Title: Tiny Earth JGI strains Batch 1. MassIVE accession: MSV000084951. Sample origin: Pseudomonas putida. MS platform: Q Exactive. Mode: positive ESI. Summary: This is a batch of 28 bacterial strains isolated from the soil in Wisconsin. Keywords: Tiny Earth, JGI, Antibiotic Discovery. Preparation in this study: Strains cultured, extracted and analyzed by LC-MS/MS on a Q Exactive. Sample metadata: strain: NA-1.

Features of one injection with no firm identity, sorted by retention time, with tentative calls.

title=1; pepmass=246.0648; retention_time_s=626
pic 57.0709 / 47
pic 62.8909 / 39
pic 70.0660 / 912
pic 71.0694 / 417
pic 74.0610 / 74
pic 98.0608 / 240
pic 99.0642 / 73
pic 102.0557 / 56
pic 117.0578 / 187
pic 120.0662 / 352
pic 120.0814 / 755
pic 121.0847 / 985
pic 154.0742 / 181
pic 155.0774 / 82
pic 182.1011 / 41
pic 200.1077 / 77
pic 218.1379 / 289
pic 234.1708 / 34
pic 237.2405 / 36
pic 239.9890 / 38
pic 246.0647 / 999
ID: Composition C13H9N3NaO+; not identified further. Another ion of the same compound would help confirm this.

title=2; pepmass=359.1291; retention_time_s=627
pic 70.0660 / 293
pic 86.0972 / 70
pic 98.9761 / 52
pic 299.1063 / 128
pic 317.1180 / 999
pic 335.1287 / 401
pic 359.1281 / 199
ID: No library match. No formula scored well. Mass differences fit C2H2O to 317.1180. Low-mass fragments fit 86.0972 C5H12N+.

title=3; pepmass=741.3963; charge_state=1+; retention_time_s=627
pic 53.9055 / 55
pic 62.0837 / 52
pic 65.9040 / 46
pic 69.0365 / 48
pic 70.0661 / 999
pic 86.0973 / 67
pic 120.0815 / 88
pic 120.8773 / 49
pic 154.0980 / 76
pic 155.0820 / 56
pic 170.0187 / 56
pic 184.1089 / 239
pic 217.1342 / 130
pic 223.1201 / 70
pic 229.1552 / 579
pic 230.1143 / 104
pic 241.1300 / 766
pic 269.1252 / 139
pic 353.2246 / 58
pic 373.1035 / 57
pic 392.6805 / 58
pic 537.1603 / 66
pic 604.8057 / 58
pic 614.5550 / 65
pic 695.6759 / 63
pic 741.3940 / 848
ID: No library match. No formula scored well. Low-mass fragments fit 155.0820 C7H11N2O2+, 154.0980 C7H12N3O+, 120.0815 C8H10N+, 86.0973 C5H12N+.

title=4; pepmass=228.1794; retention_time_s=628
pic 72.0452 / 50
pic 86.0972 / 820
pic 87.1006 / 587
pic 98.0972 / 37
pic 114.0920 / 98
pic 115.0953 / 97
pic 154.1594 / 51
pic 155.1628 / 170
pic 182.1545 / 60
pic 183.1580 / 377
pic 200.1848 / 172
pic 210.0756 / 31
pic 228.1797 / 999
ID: Composition C12H23N2O2+; not identified further. The selected precursor is its M+1 isotope peak.

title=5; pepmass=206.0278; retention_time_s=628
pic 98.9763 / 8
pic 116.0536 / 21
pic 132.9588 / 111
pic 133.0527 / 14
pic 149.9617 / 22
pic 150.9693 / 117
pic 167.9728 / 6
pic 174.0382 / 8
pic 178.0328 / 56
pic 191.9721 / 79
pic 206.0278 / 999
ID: Likely inorganic or metal-containing ion. (p = 0.80)

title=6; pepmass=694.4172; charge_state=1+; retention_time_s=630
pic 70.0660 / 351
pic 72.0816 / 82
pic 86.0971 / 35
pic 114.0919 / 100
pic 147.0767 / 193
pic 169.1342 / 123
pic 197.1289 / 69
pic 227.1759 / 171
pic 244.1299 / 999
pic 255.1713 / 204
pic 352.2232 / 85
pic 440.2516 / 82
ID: Tentative composition C33H56N7O9+. (p = 0.61).
Fragment ions: m/z 70.0660 C4H8N+ | m/z 72.0816 C4H10N+ | m/z 114.0919 C6H12NO+ | m/z 147.0767 C5H11N2O3+ | m/z 169.1342 C9H17N2O+ | m/z 197.1289 C10H17N2O2+ | m/z 227.1759 C12H23N2O2+ | m/z 244.1299 C10H18N3O4+ | m/z 255.1713 C13H23N2O3+ | m/z 440.2516 C20H34N5O6+

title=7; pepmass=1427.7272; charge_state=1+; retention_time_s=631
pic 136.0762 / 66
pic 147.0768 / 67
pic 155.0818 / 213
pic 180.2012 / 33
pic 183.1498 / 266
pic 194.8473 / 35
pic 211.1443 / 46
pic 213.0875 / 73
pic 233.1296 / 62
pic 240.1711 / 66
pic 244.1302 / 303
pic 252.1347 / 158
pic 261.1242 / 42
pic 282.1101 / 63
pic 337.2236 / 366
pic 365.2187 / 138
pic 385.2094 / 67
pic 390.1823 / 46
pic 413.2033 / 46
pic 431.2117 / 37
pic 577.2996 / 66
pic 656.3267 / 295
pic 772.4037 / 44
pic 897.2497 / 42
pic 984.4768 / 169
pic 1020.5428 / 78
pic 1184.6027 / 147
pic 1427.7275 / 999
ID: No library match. No formula scored well. Low-mass fragments fit 155.0818 C7H11N2O2+, 147.0768 C5H11N2O3+, 136.0762 C8H10NO+. Commonly read as 136.0762 (tyrosine immonium), though other structures fit.

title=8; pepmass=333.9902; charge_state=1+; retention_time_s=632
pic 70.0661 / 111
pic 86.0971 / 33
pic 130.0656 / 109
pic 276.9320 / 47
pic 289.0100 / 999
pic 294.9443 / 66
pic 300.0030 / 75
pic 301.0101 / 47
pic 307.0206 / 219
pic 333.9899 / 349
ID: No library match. Tentative formulas, best first: C15H13BrNOS+ (score 0.27, explains 50%). Low-mass fragments fit 130.0656 C9H8N+.

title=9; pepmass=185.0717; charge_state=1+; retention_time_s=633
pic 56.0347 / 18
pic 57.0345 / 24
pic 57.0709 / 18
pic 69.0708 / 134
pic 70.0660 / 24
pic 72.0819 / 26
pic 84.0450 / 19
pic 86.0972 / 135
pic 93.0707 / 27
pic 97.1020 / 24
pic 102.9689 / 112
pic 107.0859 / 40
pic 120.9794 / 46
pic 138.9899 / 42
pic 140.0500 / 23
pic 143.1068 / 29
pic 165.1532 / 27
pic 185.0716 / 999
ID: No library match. No formula scored well. Mass differences fit CH3NO to 140.0500. Low-mass fragments fit 107.0859 C8H11+, 97.1020 C7H13+, 93.0707 C7H9+.

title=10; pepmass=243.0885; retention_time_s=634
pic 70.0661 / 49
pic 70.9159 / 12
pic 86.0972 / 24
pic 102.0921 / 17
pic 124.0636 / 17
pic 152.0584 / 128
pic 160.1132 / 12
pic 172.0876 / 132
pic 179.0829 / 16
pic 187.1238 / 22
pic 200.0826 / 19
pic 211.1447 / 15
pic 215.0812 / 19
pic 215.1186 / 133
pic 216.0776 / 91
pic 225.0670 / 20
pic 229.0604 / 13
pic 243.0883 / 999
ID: Composition C12H11N4O2+; not identified further. Class: Pteridines and derivatives. (p = 0.93).
Fragment ions: m/z 124.0636 C6H8N2O+• | m/z 152.0584 C7H8N2O2+• | m/z 172.0876 C10H10N3+ (C2HNO2 lost) | m/z 200.0826 C11H10N3O+ (HNCO lost) | m/z 216.0776 C11H10N3O2+ (HCN lost) | m/z 243.0883 precursor

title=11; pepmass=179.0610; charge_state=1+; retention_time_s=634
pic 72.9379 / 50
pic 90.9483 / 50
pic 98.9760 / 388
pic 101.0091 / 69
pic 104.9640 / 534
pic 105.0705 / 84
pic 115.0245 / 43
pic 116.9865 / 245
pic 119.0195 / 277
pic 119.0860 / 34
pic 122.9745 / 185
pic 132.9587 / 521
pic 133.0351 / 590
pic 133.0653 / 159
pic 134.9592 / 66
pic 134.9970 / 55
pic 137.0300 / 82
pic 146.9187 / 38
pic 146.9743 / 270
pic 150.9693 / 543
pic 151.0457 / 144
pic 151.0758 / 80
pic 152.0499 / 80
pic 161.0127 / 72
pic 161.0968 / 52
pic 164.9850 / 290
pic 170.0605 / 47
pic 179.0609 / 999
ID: Tentative composition C12H7N2+. May be an in-source fragment. Much of the strong signal is not assigned to this ion.

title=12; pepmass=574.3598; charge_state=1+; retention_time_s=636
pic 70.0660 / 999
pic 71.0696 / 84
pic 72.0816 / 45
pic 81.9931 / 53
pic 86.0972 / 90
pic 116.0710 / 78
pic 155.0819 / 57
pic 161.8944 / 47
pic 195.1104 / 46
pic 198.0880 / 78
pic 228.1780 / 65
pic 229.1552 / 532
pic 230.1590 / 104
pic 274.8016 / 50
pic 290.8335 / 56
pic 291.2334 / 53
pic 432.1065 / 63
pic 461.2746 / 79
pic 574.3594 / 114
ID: C28H49N5NaO6+; most likely C28H49N5O6 as [M+Na]+. No structure assigned. Another ion of the same compound would help confirm this. (p = 0.81).
Fragment ions: m/z 70.0660 C4H8N+ | m/z 72.0816 C4H10N+ | m/z 81.9931 C3NO2+ | m/z 86.0972 C5H12N+ | m/z 116.0710 C5H10NO2+ | m/z 155.0819 C7H11N2O2+ | m/z 198.0880 C8H12N3O3+ | m/z 229.1552 C11H21N2O3+ | m/z 291.2334 C19H31O2+ | m/z 461.2746 C22H38N4NaO5+ | m/z 574.3594 precursor

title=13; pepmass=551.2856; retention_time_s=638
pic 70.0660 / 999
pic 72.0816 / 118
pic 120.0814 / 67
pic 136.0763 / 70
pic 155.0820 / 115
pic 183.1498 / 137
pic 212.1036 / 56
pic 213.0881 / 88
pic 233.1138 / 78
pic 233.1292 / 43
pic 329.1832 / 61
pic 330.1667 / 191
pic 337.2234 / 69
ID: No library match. No formula scored well. Low-mass fragments fit 155.0820 C7H11N2O2+, 136.0763 C8H10NO+, 120.0814 C8H10N+, 72.0816 C4H10N+.

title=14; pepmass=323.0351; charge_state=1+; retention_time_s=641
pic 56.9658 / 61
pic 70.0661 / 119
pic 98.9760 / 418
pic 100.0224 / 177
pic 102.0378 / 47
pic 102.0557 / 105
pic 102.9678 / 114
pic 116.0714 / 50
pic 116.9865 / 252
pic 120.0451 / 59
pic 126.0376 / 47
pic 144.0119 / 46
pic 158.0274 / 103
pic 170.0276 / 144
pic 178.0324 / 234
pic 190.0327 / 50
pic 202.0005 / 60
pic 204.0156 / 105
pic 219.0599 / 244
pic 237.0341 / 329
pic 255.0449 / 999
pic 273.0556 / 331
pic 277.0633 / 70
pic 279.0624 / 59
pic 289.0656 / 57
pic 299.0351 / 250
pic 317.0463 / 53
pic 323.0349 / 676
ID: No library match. No formula scored well. Mass differences fit C3H2O3 to 237.0341. Low-mass fragments fit 102.0557 C4H8NO2+.

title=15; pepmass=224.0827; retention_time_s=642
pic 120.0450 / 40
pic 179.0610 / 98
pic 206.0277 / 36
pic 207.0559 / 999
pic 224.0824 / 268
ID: Likely phenazine-1-carboxamide, NC(=O)c1cccc2nc3ccccc3nc12 or a close isomer (C13H9N3O, [M+H]+). Class: Diazanaphthalenes. (p = 0.71).
Fragment ions: m/z 179.0610 C12H7N2+ (CH3NO lost) | m/z 207.0559 C13H7N2O+ (NH3 lost) | m/z 224.0824 precursor
Possible structures for C13H9N3O [M+H]+ (probability): phenazine-1-carboxamide, NC(=O)c1cccc2nc3ccccc3nc12 (30%) | not listed (70%)

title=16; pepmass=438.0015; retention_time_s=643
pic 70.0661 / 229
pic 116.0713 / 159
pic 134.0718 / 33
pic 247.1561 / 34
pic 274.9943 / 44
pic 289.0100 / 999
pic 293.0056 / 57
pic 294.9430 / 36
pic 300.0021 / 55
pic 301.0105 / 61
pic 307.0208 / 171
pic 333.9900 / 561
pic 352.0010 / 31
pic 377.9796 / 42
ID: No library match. No formula scored well. Low-mass fragments fit 116.0713 C5H10NO2+.

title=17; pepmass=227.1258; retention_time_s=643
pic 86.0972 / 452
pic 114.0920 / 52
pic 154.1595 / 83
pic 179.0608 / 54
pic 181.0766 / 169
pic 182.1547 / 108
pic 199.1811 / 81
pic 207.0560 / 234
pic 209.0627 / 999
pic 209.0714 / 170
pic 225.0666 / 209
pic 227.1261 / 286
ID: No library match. No formula scored well. Low-mass fragments fit 86.0972 C5H12N+. Commonly read as 86.0972 (leucine or isoleucine immonium), though other structures fit.

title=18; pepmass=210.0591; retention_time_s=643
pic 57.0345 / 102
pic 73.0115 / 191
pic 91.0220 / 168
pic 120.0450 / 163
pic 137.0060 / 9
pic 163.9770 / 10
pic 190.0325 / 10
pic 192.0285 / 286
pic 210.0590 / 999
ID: Composition C10H12NO2S+; not identified further. Class: Phenols. (p = 1.00).
Fragment ions: m/z 57.0345 C3H5O+ | m/z 73.0115 C3H5S+ | m/z 91.0220 C3H7OS+ | m/z 120.0450 C7H6NO+ (C3H6OS lost) | m/z 210.0590 precursor

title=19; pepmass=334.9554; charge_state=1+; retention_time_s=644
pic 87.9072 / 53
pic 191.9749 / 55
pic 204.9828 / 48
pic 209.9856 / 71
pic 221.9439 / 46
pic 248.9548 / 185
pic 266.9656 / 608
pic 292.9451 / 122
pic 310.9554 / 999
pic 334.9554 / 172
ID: Likely inorganic or metal-containing ion. (p = 0.80)
